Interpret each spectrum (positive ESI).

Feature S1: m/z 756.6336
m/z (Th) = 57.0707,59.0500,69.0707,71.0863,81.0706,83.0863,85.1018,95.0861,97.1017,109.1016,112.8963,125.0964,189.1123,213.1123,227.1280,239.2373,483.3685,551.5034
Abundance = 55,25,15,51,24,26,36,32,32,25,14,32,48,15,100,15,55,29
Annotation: Likely formula C44H82O8 ([M+NH4]+, ion C44H86NO8+). Likely class: Glycerolipids. Estimated probability 0.97. Elutes at 32.9 min.
Ranked candidates for C44H82O8 [M+NH4]+: CCCCCCCCCCCCCCCC(=O)OCC(COC(=O)CCCCCCCCCCCCCCC)OC(=O)CC(C)CCC(C)C(=O)O, p=0.05 | not listed, p=0.95
Peaks: m/z 57.0707 C4H9+ | m/z 59.0500 C3H7O+ | m/z 69.0707 C5H9+ | m/z 71.0863 C5H11+ | m/z 81.0706 C6H9+ | m/z 83.0863 C6H11+ | m/z 85.1018 C6H13+ | m/z 95.0861 C7H11+ | m/z 97.1017 C7H13+ | m/z 109.1016 C8H13+ | m/z 125.0964 C8H13O+ | m/z 189.1123 C9H17O4+ | m/z 213.1123 C11H17O4+ | m/z 227.1280 C12H19O4+ | m/z 239.2373 C16H31O+ | m/z 483.3685 C28H51O6+

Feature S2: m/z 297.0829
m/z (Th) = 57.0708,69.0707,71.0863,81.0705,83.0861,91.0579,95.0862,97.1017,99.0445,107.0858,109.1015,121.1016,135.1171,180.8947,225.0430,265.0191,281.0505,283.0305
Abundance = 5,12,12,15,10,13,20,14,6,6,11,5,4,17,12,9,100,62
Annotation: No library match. Formula: undetermined. Fragments with one fitting formula: 107.0858 C8H11+, 99.0445 C5H7O2+, 95.0862 C7H11+, 83.0861 C6H11+, 81.0705 C6H9+, 71.0863 C5H11+, 69.0707 C5H9+. Elutes at 32.9 min.

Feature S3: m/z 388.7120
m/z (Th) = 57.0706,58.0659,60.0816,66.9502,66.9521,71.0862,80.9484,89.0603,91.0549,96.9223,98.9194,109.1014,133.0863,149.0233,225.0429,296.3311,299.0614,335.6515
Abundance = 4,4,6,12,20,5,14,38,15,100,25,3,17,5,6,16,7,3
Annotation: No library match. Formula: undetermined. Fragments with one fitting formula: 133.0863 C6H13O3+, 91.0549 C7H7+, 89.0603 C4H9O2+, 60.0816 C3H10N+. Elutes at 33.0 min.

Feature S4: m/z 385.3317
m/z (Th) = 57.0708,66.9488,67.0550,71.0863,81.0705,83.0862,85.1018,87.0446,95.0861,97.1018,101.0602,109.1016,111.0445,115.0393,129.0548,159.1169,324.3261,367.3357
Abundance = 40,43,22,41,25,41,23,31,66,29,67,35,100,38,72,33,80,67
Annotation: Tentatively 6-heptadecoxy-6-oxohexanoic acid, CCCCCCCCCCCCCCCCCOC(=O)CCCCC(=O)O or a related isomer (C23H44O4, [M+H]+). Likely class: Fatty Acyls. Estimated probability 0.51. Elutes at 33.0 min.
Ranked candidates for C23H44O4 [M+H]+: 6-heptadecoxy-6-oxohexanoic acid, CCCCCCCCCCCCCCCCCOC(=O)CCCCC(=O)O, p=0.22 | 6-heptadecan-9-yloxy-6-oxohexanoic acid, CCCCCCCCC(CCCCCCCC)OC(=O)CCCCC(=O)O, p=0.06 | not listed, p=0.72
Peaks: m/z 57.0708 C4H9+ | m/z 67.0550 C5H7+ | m/z 71.0863 C5H11+ | m/z 81.0705 C6H9+ | m/z 83.0862 C6H11+ | m/z 85.1018 C6H13+ | m/z 87.0446 C4H7O2+ | m/z 95.0861 C7H11+ | m/z 97.1018 C7H13+ | m/z 101.0602 C5H9O2+ | m/z 109.1016 C8H13+ | m/z 111.0445 C6H7O2+ | m/z 115.0393 C5H7O3+ | m/z 129.0548 C6H9O3+ | m/z 159.1169 C12H15+

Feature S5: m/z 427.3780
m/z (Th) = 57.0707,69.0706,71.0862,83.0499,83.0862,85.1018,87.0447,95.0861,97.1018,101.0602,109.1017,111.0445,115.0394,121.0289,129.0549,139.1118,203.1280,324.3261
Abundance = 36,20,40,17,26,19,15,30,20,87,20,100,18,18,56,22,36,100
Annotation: Likely formula C26H50O4 ([M+H]+, ion C26H51O4+). Likely class: Fatty Acyls. Estimated probability 0.97. Elutes at 33.0 min.
Ranked candidates for C26H50O4 [M+H]+: bis(8-methylnonyl) hexanedioate, CC(C)CCCCCCCOC(=O)CCCCC(=O)OCCCCCCCC(C)C, p=0.06 | 1-O-hexadecyl 6-O-(2-methylpropyl) hexanedioate, CCCCCCCCCCCCCCCCOC(=O)CCCCC(=O)OCC(C)C, p=0.04 | not listed, p=0.90
Peaks: m/z 57.0707 C4H9+ | m/z 69.0706 C5H9+ | m/z 71.0862 C5H11+ | m/z 83.0499 C5H7O+ | m/z 83.0862 C6H11+ | m/z 85.1018 C6H13+ | m/z 87.0447 C4H7O2+ | m/z 95.0861 C7H11+ | m/z 97.1018 C7H13+ | m/z 101.0602 C5H9O2+ | m/z 109.1017 C8H13+ | m/z 111.0445 C6H7O2+ | m/z 115.0394 C5H7O3+ | m/z 129.0549 C6H9O3+ | m/z 139.1118 C9H15O+ | m/z 203.1280 C10H19O4+

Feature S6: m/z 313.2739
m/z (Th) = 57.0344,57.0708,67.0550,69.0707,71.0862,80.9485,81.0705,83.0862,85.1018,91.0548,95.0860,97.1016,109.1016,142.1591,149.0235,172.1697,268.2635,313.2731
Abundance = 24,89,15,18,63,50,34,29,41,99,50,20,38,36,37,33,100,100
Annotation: Composition C19H37O3+; not identified further. Estimated probability 1.00. Elutes at 33.0 min.
Peaks: m/z 57.0344 C3H5O+ | m/z 57.0708 C4H9+ | m/z 67.0550 C5H7+ | m/z 69.0707 C5H9+ | m/z 71.0862 C5H11+ | m/z 81.0705 C6H9+ | m/z 83.0862 C6H11+ | m/z 85.1018 C6H13+ | m/z 91.0548 C7H7+ | m/z 95.0860 C7H11+ | m/z 97.1016 C7H13+ | m/z 109.1016 C8H13+ | m/z 313.2731 precursor

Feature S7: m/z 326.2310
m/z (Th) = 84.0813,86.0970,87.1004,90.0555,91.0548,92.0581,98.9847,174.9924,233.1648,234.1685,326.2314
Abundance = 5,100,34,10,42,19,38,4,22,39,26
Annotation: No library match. Formula: undetermined. Fragments with one fitting formula: 91.0548 C7H7+, 90.0555 C3H8NO2+, 86.0970 C5H12N+, 84.0813 C5H10N+. Elutes at 33.0 min.

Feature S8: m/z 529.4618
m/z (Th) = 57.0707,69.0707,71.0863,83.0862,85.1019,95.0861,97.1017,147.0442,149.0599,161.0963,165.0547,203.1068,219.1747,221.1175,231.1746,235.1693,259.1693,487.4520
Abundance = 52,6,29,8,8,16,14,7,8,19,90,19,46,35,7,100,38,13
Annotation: Tentative composition C35H61O3+. Estimated probability 0.69. Elutes at 33.1 min.
Ranked candidates: CCCCCCCCCCCCCCCCCCOC(=O)CC(O)c1cc(C(C)(C)C)c(O)c(C(C)(C)C)c1 as [M+H-H2O]+, p=0.30 | CCCCCCCCCCCCCCCCCCOC(=O)C=Cc1cc(C(C)(C)C)c(O)c(C(C)(C)C)c1 as [M+H]+, p=0.12 | not listed, p=0.58
Peaks: m/z 57.0707 C4H9+ | m/z 69.0707 C5H9+ | m/z 71.0863 C5H11+ | m/z 83.0862 C6H11+ | m/z 85.1019 C6H13+ | m/z 95.0861 C7H11+ | m/z 97.1017 C7H13+ | m/z 147.0442 C9H7O2+ | m/z 149.0599 C9H9O2+ | m/z 161.0963 C11H13O+ | m/z 165.0547 C9H9O3+ | m/z 203.1068 C13H15O2+ | m/z 219.1747 C15H23O+ | m/z 221.1175 C13H17O3+ | m/z 231.1746 C16H23O+ | m/z 235.1693 C15H23O2+ | m/z 259.1693 C17H23O2+ | m/z 487.4520 C33H59O2+ (loss of C2H2O)

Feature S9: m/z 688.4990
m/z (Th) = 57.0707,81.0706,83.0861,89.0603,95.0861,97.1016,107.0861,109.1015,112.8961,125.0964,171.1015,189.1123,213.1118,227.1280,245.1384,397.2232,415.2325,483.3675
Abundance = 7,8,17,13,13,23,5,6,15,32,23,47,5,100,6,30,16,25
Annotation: Tentative composition C37H70NO10+. Elutes at 33.1 min.
Peaks: m/z 57.0707 C4H9+ | m/z 81.0706 C6H9+ | m/z 83.0861 C6H11+ | m/z 95.0861 C7H11+ | m/z 97.1016 C7H13+ | m/z 107.0861 C8H11+ | m/z 109.1015 C8H13+ | m/z 125.0964 C8H13O+ | m/z 171.1015 C9H15O3+ | m/z 189.1123 C9H17O4+ | m/z 227.1280 C12H19O4+ | m/z 245.1384 C12H21O5+

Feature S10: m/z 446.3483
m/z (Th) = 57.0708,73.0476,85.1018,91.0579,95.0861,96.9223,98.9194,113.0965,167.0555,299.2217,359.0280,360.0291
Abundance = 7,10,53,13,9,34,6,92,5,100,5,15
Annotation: [M+NH4]+ of C24H44O6; best candidate, uncertain: Triheptanoin, CCCCCCC(=O)OCC(COC(=O)CCCCCC)OC(=O)CCCCCC. Elutes at 33.1 min.

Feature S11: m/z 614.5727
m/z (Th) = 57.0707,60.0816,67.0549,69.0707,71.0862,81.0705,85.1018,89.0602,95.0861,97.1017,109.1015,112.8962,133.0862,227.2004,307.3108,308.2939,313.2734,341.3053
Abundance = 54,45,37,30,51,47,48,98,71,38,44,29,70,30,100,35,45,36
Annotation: Composition C37H76NO5+; not identified further. Likely class: Glycerolipids. Estimated probability 1.00. Elutes at 33.2 min.
Peaks: m/z 57.0707 C4H9+ | m/z 67.0549 C5H7+ | m/z 69.0707 C5H9+ | m/z 71.0862 C5H11+ | m/z 81.0705 C6H9+ | m/z 85.1018 C6H13+ | m/z 95.0861 C7H11+ | m/z 97.1017 C7H13+ | m/z 109.1015 C8H13+ | m/z 341.3053 C21H41O3+

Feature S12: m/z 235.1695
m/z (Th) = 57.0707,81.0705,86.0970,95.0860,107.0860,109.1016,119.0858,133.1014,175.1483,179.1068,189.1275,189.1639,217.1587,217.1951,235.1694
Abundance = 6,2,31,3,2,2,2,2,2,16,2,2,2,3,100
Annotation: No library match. Formula: undetermined. Neutral losses: C4H8 to 179.1068. Fragments with one fitting formula: 133.1014 C10H13+, 119.0858 C9H11+, 109.1016 C8H13+, 107.0860 C8H11+, 95.0860 C7H11+, 86.0970 C5H12N+, 81.0705 C6H9+. Elutes at 33.2 min.

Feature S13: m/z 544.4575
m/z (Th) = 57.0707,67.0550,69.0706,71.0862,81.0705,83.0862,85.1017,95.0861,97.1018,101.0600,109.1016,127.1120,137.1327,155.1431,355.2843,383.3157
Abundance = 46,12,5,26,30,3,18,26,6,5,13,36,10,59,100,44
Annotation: Composition C31H62NO6+; not identified further. Likely class: Glycerolipids. Estimated probability 1.00. Elutes at 33.3 min.
Peaks: m/z 57.0707 C4H9+ | m/z 67.0550 C5H7+ | m/z 69.0706 C5H9+ | m/z 71.0862 C5H11+ | m/z 81.0705 C6H9+ | m/z 85.1017 C6H13+ | m/z 95.0861 C7H11+ | m/z 97.1018 C7H13+ | m/z 101.0600 C5H9O2+ | m/z 109.1016 C8H13+ | m/z 127.1120 C8H15O+ | m/z 137.1327 C10H17+ | m/z 155.1431 C10H19O+ | m/z 383.3157 C23H43O4+

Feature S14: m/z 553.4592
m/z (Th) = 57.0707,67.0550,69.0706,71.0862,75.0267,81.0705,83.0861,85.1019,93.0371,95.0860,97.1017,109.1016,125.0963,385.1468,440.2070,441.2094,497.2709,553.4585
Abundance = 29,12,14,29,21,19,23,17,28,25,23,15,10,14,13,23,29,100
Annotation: Likely Irganox 1076, CCCCCCCCCCCCCCCCCCOC(=O)CCc1cc(C(C)(C)C)c(O)c(C(C)(C)C)c1 or a close isomer (C35H62O3, [M+Na]+). Likely class: Fatty Acyls. Another ion of the same compound would help confirm this. Estimated probability 0.77. Elutes at 33.3 min.
Peaks: m/z 57.0707 C4H9+ | m/z 67.0550 C5H7+ | m/z 69.0706 C5H9+ | m/z 71.0862 C5H11+ | m/z 81.0705 C6H9+ | m/z 83.0861 C6H11+ | m/z 85.1019 C6H13+ | m/z 95.0860 C7H11+ | m/z 97.1017 C7H13+ | m/z 109.1016 C8H13+ | m/z 125.0963 C8H13O+ | m/z 553.4585 precursor

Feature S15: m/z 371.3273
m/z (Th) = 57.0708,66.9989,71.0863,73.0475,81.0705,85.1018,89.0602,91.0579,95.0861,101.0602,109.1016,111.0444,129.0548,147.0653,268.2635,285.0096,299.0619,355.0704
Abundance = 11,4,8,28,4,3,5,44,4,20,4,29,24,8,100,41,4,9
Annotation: Reads as siloxane background ion. Estimated probability 0.95. Elutes at 33.3 min.

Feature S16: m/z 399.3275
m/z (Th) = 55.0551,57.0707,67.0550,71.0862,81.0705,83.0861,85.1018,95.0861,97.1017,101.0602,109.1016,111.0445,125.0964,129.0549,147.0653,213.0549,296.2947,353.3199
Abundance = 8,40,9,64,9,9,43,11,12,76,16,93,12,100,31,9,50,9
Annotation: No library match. Formula: undetermined. Fragments with one fitting formula: 129.0549 C6H9O3+, 125.0964 C8H13O+, 111.0445 C6H7O2+, 109.1016 C8H13+, 101.0602 C5H9O2+, 97.1017 C7H13+, 95.0861 C7H11+, 85.1018 C6H13+, 83.0861 C6H11+, 81.0705 C6H9+, 71.0862 C5H11+, 67.0550 C5H7+. Elutes at 33.4 min.

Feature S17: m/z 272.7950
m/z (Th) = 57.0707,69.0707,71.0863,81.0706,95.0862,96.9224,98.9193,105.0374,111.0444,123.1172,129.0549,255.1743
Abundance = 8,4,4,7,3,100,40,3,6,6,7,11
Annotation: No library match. Formula: undetermined. Elutes at 33.4 min.

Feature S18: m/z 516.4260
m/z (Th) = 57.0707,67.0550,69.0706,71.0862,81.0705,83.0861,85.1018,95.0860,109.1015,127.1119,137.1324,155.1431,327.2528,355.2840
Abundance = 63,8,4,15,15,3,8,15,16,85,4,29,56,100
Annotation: Composition C29H58NO6+; not identified further. Likely class: Glycerolipids. Estimated probability 1.00. Elutes at 33.4 min.
Peaks: m/z 57.0707 C4H9+ | m/z 67.0550 C5H7+ | m/z 71.0862 C5H11+ | m/z 81.0705 C6H9+ | m/z 85.1018 C6H13+ | m/z 95.0860 C7H11+ | m/z 109.1015 C8H13+ | m/z 127.1119 C8H15O+ | m/z 155.1431 C10H19O+

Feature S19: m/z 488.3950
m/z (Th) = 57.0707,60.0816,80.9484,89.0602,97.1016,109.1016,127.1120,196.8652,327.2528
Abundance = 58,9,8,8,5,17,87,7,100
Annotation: Tentative composition C27H54NO6+. Elutes at 33.4 min.
Peaks: m/z 57.0707 C4H9+ | m/z 97.1016 C7H13+ | m/z 109.1016 C8H13+ | m/z 127.1120 C8H15O+

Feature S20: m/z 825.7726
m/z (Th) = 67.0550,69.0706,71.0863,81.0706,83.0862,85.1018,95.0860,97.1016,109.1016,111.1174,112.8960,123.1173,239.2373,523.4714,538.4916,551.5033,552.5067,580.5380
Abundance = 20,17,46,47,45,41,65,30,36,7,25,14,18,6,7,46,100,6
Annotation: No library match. Formula: undetermined. Fragments with one fitting formula: 123.1173 C9H15+, 111.1174 C8H15+, 109.1016 C8H13+, 97.1016 C7H13+, 95.0860 C7H11+, 85.1018 C6H13+, 83.0862 C6H11+, 81.0706 C6H9+, 71.0863 C5H11+, 69.0706 C5H9+, 67.0550 C5H7+. Elutes at 33.4 min.

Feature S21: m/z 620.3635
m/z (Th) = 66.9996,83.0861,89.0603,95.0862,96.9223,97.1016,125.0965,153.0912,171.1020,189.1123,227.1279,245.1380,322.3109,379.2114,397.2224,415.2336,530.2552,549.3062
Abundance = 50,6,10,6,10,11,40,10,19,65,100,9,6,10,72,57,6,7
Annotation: Tentative composition C30H54NO12+. Elutes at 33.5 min.
Peaks: m/z 83.0861 C6H11+ | m/z 89.0603 C4H9O2+ | m/z 95.0862 C7H11+ | m/z 97.1016 C7H13+ | m/z 125.0965 C8H13O+ | m/z 153.0912 C9H13O2+ | m/z 171.1020 C9H15O3+ | m/z 189.1123 C9H17O4+ | m/z 227.1279 C12H19O4+ | m/z 322.3109 C21H40NO+ | m/z 397.2224 C21H33O7+ | m/z 415.2336 C21H35O8+ | m/z 549.3062 C30H45O9+ (loss of H9NO3)

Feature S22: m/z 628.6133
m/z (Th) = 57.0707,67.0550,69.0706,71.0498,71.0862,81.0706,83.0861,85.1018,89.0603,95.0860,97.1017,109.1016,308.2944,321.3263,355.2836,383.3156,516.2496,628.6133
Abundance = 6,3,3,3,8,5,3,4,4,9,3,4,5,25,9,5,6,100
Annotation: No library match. Formula: undetermined. Fragments with one fitting formula: 109.1016 C8H13+, 97.1017 C7H13+, 95.0860 C7H11+, 89.0603 C4H9O2+, 85.1018 C6H13+, 83.0861 C6H11+, 81.0706 C6H9+, 71.0862 C5H11+, 71.0498 C4H7O+, 69.0706 C5H9+, 67.0550 C5H7+. Elutes at 33.5 min.

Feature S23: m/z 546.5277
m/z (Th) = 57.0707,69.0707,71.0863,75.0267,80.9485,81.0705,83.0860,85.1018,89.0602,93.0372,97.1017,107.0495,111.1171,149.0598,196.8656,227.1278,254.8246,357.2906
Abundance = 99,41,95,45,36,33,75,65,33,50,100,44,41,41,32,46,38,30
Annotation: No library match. Formula: undetermined. Fragments with one fitting formula: 111.1171 C8H15+, 107.0495 C7H7O+, 97.1017 C7H13+, 89.0602 C4H9O2+, 85.1018 C6H13+, 83.0860 C6H11+, 81.0705 C6H9+, 71.0863 C5H11+, 69.0707 C5H9+. Elutes at 33.5 min.

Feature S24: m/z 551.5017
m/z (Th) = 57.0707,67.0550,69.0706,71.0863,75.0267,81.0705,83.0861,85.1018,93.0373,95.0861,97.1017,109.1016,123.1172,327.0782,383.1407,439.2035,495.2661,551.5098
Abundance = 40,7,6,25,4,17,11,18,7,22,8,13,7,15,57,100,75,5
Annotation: Composition C35H67O4+; not identified further. Much of the strong signal is not assigned to this ion. Elutes at 33.5 min.

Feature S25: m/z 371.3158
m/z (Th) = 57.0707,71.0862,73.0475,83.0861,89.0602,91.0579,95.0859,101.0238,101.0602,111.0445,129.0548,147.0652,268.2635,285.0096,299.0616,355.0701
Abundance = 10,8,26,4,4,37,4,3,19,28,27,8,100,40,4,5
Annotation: Likely formula C22H42O4 ([M+H]+, ion C22H43O4+). Elutes at 33.6 min.

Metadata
Source given for the study: Bathymodiolus antarcticus|1684310
Acquired on: Q Exactive
Preparation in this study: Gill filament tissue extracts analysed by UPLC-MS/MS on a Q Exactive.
Run details: material: gill filament
Dataset: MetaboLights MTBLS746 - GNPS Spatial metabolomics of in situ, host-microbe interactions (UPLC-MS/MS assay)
Tags: GNPS Metabolomics MetaboLights
